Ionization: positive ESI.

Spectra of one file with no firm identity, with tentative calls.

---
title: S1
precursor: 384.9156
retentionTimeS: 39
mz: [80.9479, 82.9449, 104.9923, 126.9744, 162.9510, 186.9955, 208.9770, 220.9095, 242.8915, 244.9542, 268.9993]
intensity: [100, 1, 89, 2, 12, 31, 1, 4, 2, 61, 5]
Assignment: Reads as salt cluster ion (C6H9O6Cl2Na6+). Estimated probability 0.96.

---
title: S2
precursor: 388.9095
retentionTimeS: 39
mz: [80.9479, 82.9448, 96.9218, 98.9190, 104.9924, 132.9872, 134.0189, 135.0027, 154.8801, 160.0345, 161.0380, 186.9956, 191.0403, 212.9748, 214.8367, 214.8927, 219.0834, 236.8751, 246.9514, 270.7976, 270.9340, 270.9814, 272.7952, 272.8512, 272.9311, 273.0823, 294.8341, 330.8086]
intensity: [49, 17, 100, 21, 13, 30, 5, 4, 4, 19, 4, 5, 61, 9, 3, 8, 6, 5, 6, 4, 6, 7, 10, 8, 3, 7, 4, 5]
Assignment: Reads as inorganic or metal-containing ion. Estimated probability 0.65.

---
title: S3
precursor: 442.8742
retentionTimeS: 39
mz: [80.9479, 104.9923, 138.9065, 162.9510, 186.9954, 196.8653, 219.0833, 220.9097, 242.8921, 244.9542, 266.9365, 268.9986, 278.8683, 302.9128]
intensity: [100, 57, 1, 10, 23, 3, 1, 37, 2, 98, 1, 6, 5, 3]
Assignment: Reads as inorganic or metal-containing ion. Estimated probability 0.80.

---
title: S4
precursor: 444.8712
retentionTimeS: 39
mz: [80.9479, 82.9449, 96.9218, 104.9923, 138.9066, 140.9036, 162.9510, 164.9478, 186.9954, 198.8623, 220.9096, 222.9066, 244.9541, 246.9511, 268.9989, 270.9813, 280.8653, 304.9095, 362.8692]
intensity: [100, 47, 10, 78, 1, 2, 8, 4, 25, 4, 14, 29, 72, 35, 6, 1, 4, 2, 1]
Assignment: Reads as inorganic or metal-containing ion. Estimated probability 0.80.

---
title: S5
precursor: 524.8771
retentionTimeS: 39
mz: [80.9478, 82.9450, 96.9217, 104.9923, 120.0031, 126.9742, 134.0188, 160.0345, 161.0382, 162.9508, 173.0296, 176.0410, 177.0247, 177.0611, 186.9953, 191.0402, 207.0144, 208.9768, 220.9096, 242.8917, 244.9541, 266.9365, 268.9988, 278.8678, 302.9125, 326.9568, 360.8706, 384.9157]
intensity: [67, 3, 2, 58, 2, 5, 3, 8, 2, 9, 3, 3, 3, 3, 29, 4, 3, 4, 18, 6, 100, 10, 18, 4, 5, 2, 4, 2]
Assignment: Reads as inorganic or metal-containing ion. Estimated probability 0.80.

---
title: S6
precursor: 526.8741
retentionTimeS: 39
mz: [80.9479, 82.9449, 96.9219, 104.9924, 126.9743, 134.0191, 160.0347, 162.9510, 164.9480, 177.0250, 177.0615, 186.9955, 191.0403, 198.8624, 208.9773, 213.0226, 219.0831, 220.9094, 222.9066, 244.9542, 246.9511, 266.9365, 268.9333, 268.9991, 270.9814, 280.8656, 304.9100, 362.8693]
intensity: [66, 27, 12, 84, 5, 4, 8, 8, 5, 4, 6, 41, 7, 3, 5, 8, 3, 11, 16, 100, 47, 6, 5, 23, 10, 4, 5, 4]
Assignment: Reads as inorganic or metal-containing ion. Estimated probability 0.80.

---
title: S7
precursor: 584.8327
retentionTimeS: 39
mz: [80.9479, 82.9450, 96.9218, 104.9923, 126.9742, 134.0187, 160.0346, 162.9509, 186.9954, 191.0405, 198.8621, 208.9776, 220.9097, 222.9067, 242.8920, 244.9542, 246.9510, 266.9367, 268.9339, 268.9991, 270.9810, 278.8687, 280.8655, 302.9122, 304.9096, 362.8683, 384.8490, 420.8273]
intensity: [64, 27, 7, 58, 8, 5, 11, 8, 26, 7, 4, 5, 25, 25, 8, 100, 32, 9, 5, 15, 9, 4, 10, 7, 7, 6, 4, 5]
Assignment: Reads as inorganic or metal-containing ion. Estimated probability 0.80.

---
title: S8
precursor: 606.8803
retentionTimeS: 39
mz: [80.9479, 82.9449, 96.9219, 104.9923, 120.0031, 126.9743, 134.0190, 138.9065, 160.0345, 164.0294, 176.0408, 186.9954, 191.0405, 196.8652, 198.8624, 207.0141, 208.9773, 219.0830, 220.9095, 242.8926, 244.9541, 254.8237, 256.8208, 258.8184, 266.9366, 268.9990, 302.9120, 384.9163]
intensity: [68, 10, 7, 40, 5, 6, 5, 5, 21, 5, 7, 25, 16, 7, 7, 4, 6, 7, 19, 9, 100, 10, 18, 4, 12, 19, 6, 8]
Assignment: Reads as inorganic or metal-containing ion. Estimated probability 0.65.

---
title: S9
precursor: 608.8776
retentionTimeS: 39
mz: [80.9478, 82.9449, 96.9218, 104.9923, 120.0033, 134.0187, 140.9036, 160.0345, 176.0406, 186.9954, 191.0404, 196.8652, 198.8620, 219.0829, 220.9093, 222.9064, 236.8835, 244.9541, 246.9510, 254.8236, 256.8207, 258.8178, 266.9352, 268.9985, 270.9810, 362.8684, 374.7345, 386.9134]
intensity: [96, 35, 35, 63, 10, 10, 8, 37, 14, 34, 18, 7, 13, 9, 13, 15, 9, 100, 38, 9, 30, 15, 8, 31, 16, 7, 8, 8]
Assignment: Reads as inorganic or metal-containing ion. Estimated probability 0.65.

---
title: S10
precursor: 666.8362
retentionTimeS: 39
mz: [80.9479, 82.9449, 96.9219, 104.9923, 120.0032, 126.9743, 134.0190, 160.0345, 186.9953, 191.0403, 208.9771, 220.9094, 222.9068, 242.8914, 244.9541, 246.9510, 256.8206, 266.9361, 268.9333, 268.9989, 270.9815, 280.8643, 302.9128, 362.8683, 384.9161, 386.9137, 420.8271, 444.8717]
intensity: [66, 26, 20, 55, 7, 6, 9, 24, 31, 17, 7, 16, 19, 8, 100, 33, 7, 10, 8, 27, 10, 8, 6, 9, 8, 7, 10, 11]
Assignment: Reads as inorganic or metal-containing ion. Estimated probability 0.65.

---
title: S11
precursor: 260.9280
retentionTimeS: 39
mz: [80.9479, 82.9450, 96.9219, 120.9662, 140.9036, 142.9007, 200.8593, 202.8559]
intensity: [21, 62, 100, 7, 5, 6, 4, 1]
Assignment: Reads as inorganic or metal-containing ion. Estimated probability 0.80.

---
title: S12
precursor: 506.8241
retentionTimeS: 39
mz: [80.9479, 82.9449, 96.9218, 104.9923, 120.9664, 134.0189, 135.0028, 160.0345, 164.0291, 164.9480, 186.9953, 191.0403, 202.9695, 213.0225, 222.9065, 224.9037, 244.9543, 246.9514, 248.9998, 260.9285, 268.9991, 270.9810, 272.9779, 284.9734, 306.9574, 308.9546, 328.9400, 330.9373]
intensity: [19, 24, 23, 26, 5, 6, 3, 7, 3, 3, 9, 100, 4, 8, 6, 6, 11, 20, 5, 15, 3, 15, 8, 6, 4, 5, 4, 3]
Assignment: Reads as inorganic or metal-containing ion. Estimated probability 0.65.

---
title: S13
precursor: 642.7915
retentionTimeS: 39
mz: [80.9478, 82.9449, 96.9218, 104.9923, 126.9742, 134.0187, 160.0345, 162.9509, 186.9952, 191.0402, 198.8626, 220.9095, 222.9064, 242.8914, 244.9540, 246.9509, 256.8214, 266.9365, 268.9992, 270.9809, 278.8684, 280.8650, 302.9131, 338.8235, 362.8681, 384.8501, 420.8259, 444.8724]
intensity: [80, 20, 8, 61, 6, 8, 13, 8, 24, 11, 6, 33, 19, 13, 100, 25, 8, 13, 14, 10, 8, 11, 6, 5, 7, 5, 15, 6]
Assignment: Reads as inorganic or metal-containing ion. Estimated probability 0.65.

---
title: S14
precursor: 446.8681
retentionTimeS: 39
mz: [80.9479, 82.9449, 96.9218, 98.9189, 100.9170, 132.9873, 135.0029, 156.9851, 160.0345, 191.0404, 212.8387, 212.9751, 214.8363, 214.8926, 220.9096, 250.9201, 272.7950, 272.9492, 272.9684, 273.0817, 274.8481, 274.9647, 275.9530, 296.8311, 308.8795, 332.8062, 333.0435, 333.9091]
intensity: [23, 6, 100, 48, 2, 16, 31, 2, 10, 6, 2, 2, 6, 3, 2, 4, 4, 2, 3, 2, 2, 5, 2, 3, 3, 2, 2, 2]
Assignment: Reads as inorganic or metal-containing ion. Estimated probability 0.65.

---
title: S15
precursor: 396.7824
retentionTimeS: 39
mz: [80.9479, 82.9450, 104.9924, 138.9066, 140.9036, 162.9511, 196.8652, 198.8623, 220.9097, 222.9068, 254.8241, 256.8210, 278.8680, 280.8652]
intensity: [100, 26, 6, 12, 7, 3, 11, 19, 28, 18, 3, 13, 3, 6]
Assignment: Reads as inorganic or metal-containing ion. Estimated probability 0.65.
